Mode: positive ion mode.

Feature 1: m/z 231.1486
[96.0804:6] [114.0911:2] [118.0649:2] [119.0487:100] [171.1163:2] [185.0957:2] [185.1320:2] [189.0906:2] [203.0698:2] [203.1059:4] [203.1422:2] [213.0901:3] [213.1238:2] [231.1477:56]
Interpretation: Likely formula C14H18N2O ([M+H]+, ion C14H19N2O+). Confidence 0.72. Eluted at 6.2 min.
Peak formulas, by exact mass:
  m/z 231.1477 precursor
  m/z 119.0487 C8H7O+
  m/z 96.0804 C6H10N+

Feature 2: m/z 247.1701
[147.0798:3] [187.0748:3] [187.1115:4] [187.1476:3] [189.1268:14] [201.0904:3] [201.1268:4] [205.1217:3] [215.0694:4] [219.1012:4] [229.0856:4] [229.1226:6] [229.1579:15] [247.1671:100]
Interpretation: Unknown. Eluted at 6.2 min.

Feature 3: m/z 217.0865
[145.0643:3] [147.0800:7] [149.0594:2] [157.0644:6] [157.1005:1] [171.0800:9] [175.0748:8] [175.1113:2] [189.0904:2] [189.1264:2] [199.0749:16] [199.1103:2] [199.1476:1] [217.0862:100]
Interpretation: Likely formula C13H12O3 ([M+H]+, ion C13H13O3+). Confidence 0.86. Eluted at 6.3 min.
Peak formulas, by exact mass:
  m/z 217.0862 precursor
  m/z 199.0749 C13H11O2+ (H2O lost)
  m/z 189.0904 C12H13O2+ (CO lost)
  m/z 175.0748 C11H11O2+ (C2H2O lost)
  m/z 171.0800 C12H11O+ (CH2O2 lost)
  m/z 157.0644 C11H9O+ (C2H4O2 lost)
  m/z 149.0594 C9H9O2+ (C4H4O lost)
  m/z 147.0800 C10H11O+ (C3H2O2 lost)
  m/z 145.0643 C10H9O+ (C3H4O2 lost)

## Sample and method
Source given for the study: environmental samples
MS platform: LTQ Orbitrap Elite
This injection: material: sea spray aerosol on filter
Data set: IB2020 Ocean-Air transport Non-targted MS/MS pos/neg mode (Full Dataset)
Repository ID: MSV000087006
